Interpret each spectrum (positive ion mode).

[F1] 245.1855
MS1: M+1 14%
Top [over 60%]: m/z 86.097 [C5H12N+]
Mid [5 to 25%]: m/z 69.071 [C5H9+]; 86.006; 87.100; 125.071 [C6H9N2O+]
Low [up to 5%]: m/z 70.066; 132.011; 153.102; 181.097
Annotation: [M+H]+ of C12H24N2O3; a weak lead is H-Leu-Ile-OH, CCC(C)C(NC(=O)C(N)CC(C)C)C(=O)O or something close to it. Likely class: Carboxylic acids and derivatives. (p = 0.56). tR 194 s. Energy setting: 55.

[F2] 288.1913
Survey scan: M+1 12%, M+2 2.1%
Top [over 60%]: m/z 86.097 [C5H12N+]
Mid [5 to 25%]: m/z 69.071 [C5H9+]; 72.081 [C4H10N+]; 118.086 [C5H12NO2+]; 129.102 [C6H13N2O+]
Low [up to 5%]: m/z 87.100
Annotation: [M+H]+ of C13H25N3O4; a weak lead is Ile-Gly-Val, CCC(C)C(N)C(=O)NCC(=O)NC(C(=O)O)C(C)C or something close to it. Likely class: Polypeptides. (p = 0.55). tR 172 s. Energy setting: 55.
Candidates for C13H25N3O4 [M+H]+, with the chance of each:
- Ile-Gly-Val, CCC(C)C(N)C(=O)NCC(=O)NC(C(=O)O)C(C)C 55%
- Leu-Gly-Val, CC(C)CC(N)C(=O)NCC(=O)NC(C(=O)O)C(C)C 6%
- something else 39%

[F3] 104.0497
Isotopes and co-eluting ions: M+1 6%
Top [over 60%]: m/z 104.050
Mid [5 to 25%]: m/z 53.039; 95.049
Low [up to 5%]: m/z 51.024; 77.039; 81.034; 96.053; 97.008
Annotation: Composition C7H6N+; not identified further. tR 215 s. Energy setting: 55.

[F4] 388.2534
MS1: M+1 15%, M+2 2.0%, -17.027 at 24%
Top [over 60%]: m/z 89.060 [C4H9O2+ (*CCOCCO)]
Mid [5 to 25%]: m/z 87.044 [C4H7O2+]; 133.086 [C6H13O3+ (*CCOCCOCCO)]
Annotation: Likely Octaethylene glycol, OCCOCCOCCOCCOCCOCCOCCOCCO (C16H34O9, [M+NH4]+). Likely class: Organooxygen compounds. (p = 0.89). tR 213 s. Energy setting: 55.
Candidates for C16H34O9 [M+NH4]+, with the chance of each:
- Octaethylene glycol, OCCOCCOCCOCCOCCOCCOCCOCCO 89%
- something else 11%

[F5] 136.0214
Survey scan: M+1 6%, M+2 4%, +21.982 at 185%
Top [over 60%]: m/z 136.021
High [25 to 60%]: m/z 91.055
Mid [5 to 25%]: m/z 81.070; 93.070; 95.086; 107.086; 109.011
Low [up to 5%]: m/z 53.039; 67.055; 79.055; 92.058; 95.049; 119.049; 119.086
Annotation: Ion formula probably C7H6NS+. tR 230 s. Energy setting: 55.

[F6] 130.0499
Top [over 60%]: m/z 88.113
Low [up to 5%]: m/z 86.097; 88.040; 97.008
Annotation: Ion formula probably C5H8NO3+. Possibly formed in the source. Much of the strong signal is not assigned to this ion. The spectrum may be mixed. tR 181 s. Energy setting: 55.

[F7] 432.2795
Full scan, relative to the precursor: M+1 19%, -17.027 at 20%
Top [over 60%]: m/z 89.060 [C4H9O2+ (*CCOCCO)]
Mid [5 to 25%]: m/z 70.066; 86.097; 87.044 [C4H7O2+]; 98.985; 133.086 [C6H13O3+ (*CCOCCOCCO)]
Low [up to 5%]: m/z 110.072
Annotation: Likely Nonaethylene glycol, OCCOCCOCCOCCOCCOCCOCCOCCOCCO (C18H38O10, [M+NH4]+). (p = 0.86). tR 229 s. Energy setting: 55.
Candidates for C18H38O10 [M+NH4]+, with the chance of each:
- Nonaethylene glycol, OCCOCCOCCOCCOCCOCCOCCOCCOCCO 86%
- something else 14%

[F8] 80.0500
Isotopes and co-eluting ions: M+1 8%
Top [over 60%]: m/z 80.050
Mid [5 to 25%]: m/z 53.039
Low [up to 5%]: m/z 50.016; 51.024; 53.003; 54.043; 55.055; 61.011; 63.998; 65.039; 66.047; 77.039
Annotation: Precursor loses HCN to 53.039. tR 205 s. Energy setting: 55.

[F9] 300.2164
Top [over 60%]: m/z 86.097 [C5H12N+]
High [25 to 60%]: m/z 81.070 [C6H9+]; 102.092 [C5H12NO+]
Mid [5 to 25%]: m/z 58.066 [C3H8N+]; 84.081 [C5H10N+]; 99.044 [C5H7O2+]; 115.039 [C5H7O3+]; 123.117 [C9H15+]; 145.050 [C6H9O4+]; 159.065 [C7H11O4+]
Low [up to 5%]: m/z 67.055 [C5H7+]; 95.086 [C7H11+]; 112.112 [C7H14N+]; 202.108 [C9H16NO4+ loss of C7H14]
Annotation: Likely formula C16H29NO4 ([M+H]+, ion C16H30NO4+). (p = 0.74) The spectrum may be mixed. tR 206 s. Energy setting: 55.
Candidates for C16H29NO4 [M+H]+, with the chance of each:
- CCN1C(C)(C)CC(OC(=O)CCC(=O)OC)CC1(C)C 31%
- CCN1C(C)(C)CC(OC(=O)CCCC(=O)O)CC1(C)C (in silico) 10%
- something else 59%

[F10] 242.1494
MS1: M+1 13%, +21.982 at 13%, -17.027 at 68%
Top [over 60%]: m/z 84.045 [C4H6NO+]; 86.097 [C5H12N+]
Mid [5 to 25%]: m/z 197.128 [C10H17N2O2+ loss of CH3NO]
Low [up to 5%]: m/z 69.071; 87.100; 113.107; 114.091; 129.066; 141.066; 141.102; 152.107; 169.134
Annotation: [M+H]+ of C11H19N3O3; a weak lead is CC(C)CC1NC(=O)C(CCC(N)=O)NC1=O or something close to it. Likely class: Carboxylic acids and derivatives. (p = 0.63). tR 163 s. Energy setting: 55.
Candidates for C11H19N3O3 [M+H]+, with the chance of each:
- CC(C)CC1NC(=O)C(CCC(N)=O)NC1=O 63%
- something else 37%

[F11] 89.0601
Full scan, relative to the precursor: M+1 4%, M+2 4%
Top [over 60%]: m/z 61.029 [C2H5O2+ loss of C2H4]
Low [up to 5%]: m/z 57.034; 72.045; 72.938; 89.060 [C4H9O2+ precursor]
Annotation: Likely formula C4H8O2 ([M+H]+, ion C4H9O2+). (p = 0.76). tR 223 s. Energy setting: 55.
Candidates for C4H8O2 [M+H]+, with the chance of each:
- Ethyl acetate, CCOC(C)=O 41%
- 2-methoxy-3-methyloxirane, COC1OC1C 5%
- 2-methyloxetan-2-ol, CC1(O)CCO1 4%
- something else 50%

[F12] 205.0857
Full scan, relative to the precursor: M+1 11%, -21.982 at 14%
Top [over 60%]: m/z 149.023 [C8H5O3+ loss of C4H8]
High [25 to 60%]: m/z 121.028 [C7H5O2+ loss of C5H8O]
Mid [5 to 25%]: m/z 57.071 [C4H9+]; 65.039 [C5H5+]; 93.034 [C6H5O+]; 150.026
Low [up to 5%]: m/z 88.022; 111.044; 116.053; 120.080; 121.039; 188.034
Annotation: [M+H-H2O]+ of C12H14O4; probably Monobutyl phthalate, CCCCOC(=O)c1ccccc1C(=O)O or a near isomer. Likely class: Benzene and substituted derivatives. (p = 0.87). tR 187 s. Energy setting: 55.
Candidates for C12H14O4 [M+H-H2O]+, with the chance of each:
- Monobutyl phthalate, CCCCOC(=O)c1ccccc1C(=O)O 35%
- something else 65%

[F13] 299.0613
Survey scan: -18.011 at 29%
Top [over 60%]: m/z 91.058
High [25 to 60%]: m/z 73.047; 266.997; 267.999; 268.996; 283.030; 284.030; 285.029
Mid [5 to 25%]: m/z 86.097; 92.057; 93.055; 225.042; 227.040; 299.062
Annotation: By mass alone: 93.055 C3H9O3+, 86.097 C5H12N+. tR 214 s. Energy setting: 55.

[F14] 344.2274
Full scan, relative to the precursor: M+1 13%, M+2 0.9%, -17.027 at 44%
Top [over 60%]: m/z 89.060 [C4H9O2+ (*CCOCCO)]
Mid [5 to 25%]: m/z 86.097; 133.086 [C6H13O3+ (*CCOCCOCCO)]
Low [up to 5%]: m/z 74.061; 84.045; 87.045; 90.064; 107.070
Annotation: Likely heptaethylene glycol, OCCOCCOCCOCCOCCOCCOCCO (C14H30O8, [M+NH4]+). Likely class: Organooxygen compounds. (p = 0.89). tR 193 s. Energy setting: 55.
Candidates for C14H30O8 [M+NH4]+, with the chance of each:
- heptaethylene glycol, OCCOCCOCCOCCOCCOCCOCCO 89%
- something else 11%

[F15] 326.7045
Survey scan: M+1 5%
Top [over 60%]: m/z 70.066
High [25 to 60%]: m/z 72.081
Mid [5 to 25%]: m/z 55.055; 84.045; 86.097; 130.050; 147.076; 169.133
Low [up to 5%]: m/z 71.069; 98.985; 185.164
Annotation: Likely multiply charged ion. Another ion of the same compound would help confirm this. (p = 0.90). tR 224 s. Energy setting: 55.

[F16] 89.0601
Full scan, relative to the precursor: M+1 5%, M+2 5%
Top [over 60%]: m/z 61.029 [C2H5O2+ loss of C2H4]
Low [up to 5%]: m/z 71.050; 72.045; 72.938; 89.060 [C4H9O2+ precursor]
Annotation: Likely formula C4H8O2 ([M+H]+, ion C4H9O2+). (p = 0.76). tR 175 s. Energy setting: 55.
Candidates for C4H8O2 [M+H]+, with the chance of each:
- Ethyl acetate, CCOC(C)=O 41%
- 2-methoxy-3-methyloxirane, COC1OC1C 5%
- 2-methyloxetan-2-ol, CC1(O)CCO1 4%
- something else 50%

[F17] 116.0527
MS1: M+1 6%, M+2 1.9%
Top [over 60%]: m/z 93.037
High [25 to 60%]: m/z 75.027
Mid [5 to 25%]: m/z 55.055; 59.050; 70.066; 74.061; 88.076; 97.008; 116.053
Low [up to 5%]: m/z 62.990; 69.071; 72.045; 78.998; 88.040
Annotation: Ion formula probably C5H10NS+. Much of the strong signal is not assigned to this ion. tR 203 s. Energy setting: 55.

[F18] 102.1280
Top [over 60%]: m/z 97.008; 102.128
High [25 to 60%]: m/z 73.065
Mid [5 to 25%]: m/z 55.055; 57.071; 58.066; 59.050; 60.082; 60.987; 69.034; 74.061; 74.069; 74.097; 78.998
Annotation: Ion formula probably C6H16N+. This spectrum alone may not be enough to confirm it. Much of the strong signal is not assigned to this ion. The spectrum may be mixed. tR 183 s. Energy setting: 55.

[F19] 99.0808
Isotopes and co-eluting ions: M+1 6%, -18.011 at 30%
Top [over 60%]: m/z 81.070 [C6H9+ loss of H2O]
High [25 to 60%]: m/z 79.055
Mid [5 to 25%]: m/z 55.055 [C4H7+ loss of C2H4O]; 57.034 [C3H5O+ loss of C3H6]; 99.081 [C6H11O+ precursor]
Low [up to 5%]: m/z 53.039; 82.074
Annotation: Likely formula C6H10O ([M+H]+, ion C6H11O+). (p = 0.79). tR 183 s. Energy setting: 55.
Candidates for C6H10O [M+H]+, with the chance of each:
- Cyclohexanone, O=C1CCCCC1 25%
- 3-methylcyclopentanone, CC1CCC(=O)C1 8%
- 4-hexen-3-one, CC=CC(=O)CC 7%
- something else 60%

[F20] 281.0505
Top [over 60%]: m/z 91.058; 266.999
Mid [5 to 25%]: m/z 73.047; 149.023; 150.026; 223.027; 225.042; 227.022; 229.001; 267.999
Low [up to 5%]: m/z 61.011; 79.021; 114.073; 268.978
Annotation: Likely siloxane background ion. (p = 0.95). tR 212 s. Energy setting: 55.

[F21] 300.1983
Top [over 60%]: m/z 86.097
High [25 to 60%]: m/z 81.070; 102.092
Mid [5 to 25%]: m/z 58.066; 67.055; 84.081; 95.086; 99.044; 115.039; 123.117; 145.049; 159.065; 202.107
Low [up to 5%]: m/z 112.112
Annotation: By mass alone: 123.117 C9H15+, 102.092 C5H12NO+, 99.044 C5H7O2+, 95.086 C7H11+, 86.097 C5H12N+, 84.081 C5H10N+, 81.070 C6H9+. Ranked ion formulas (unconfirmed): C16H30NO2S+, score 0.09. The spectrum may be mixed. tR 206 s. Energy setting: 55.

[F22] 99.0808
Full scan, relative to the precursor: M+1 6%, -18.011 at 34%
Top [over 60%]: m/z 81.070 [C6H9+ loss of H2O]
High [25 to 60%]: m/z 79.055
Mid [5 to 25%]: m/z 55.055 [C4H7+ loss of C2H4O]; 99.081 [C6H11O+ precursor]
Low [up to 5%]: m/z 53.039; 57.034 [C3H5O+ loss of C3H6]; 82.074
Annotation: Likely formula C6H10O ([M+H]+, ion C6H11O+). (p = 0.79). tR 211 s. Energy setting: 55.
Candidates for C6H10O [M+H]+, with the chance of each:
- Cyclohexanone, O=C1CCCCC1 25%
- 3-methylcyclopentanone, CC1CCC(=O)C1 8%
- 4-hexen-3-one, CC=CC(=O)CC 7%
- something else 60%

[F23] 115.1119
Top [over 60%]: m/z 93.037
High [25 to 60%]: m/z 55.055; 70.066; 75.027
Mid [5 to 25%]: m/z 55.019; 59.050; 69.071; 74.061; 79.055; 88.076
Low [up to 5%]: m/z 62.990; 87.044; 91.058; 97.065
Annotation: No confident match or formula. The spectrum may be mixed. tR 232 s. Energy setting: 55.

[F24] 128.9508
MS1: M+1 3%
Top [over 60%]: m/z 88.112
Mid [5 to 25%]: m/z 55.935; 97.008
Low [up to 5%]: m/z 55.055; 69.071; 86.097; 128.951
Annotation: Likely iron adduct ion: FeC2H3NO2+. This scan alone may not settle the call. (p = 0.95). tR 174 s. Energy setting: 55.

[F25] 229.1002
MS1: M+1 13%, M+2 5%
Top [over 60%]: m/z 125.071 [C6H9N2O+]
High [25 to 60%]: m/z 70.066 [C4H8N+]; 181.097 [C9H13N2O2+ loss of CH4S]
Mid [5 to 25%]: m/z 84.045 [C4H6NO+]; 153.102 [C8H13N2O+ loss of C2H4OS]
Low [up to 5%]: m/z 56.050; 74.061; 102.055 [C4H8NO2+]; 126.074; 153.066; 182.100
Annotation: [M+H]+ of C10H16N2O2S; a weak lead is cyclo(methionylpropyl), CSCCC1NC(=O)C2CCCN2C1=O or something close to it. (p = 0.58). tR 191 s. Energy setting: 55.
Candidates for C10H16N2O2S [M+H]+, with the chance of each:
- cyclo(methionylpropyl), CSCCC1NC(=O)C2CCCN2C1=O 58%
- something else 42%

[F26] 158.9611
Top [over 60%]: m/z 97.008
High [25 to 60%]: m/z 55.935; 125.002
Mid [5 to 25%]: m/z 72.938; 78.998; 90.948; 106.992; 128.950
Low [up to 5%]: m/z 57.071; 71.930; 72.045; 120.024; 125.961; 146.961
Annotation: Likely inorganic or metal-containing ion. (p = 0.80) The spectrum may be mixed. tR 163 s. Energy setting: 55.

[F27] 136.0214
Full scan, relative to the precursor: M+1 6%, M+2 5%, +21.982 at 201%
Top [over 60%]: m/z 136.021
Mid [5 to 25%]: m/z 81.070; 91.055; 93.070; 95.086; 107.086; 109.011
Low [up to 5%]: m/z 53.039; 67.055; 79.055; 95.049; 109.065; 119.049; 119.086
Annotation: Ion formula probably C7H6NS+. tR 170 s. Energy setting: 55.

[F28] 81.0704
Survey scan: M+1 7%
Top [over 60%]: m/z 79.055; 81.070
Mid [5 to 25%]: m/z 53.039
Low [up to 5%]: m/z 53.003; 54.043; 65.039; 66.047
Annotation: Precursor loses C2H4 to 53.039. By mass alone: 79.055 C6H7+. tR 200 s. Energy setting: 55.

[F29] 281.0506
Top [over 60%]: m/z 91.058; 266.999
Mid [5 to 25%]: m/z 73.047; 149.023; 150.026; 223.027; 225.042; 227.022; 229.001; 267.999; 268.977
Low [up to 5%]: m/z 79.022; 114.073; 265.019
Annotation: Likely siloxane background ion. (p = 0.95). tR 173 s. Energy setting: 55.

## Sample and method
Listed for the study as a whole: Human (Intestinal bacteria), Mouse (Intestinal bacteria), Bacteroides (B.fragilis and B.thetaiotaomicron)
Mass spectrometer: Thermo Q-Exactive HF
Time: 24 h
Method: Fmoc-derivatization-LC-HRMS
Material: microbial cells
Treatment: 13C-labelled inulin tracer
Sample metadata: sample source: mouse feces
Project: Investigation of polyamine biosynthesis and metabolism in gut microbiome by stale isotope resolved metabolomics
